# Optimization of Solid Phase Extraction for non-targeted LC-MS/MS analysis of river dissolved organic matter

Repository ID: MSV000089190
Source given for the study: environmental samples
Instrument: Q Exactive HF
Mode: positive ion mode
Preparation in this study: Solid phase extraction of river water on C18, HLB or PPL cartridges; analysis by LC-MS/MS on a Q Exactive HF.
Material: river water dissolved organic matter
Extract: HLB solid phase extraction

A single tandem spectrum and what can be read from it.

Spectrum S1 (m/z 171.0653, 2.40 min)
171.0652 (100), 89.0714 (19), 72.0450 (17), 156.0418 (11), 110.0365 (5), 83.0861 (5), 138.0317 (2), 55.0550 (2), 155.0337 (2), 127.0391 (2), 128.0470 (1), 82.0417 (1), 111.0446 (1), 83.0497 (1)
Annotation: Ion C8H11O4+, likely [M+H]+ of C8H10O4; structure open.
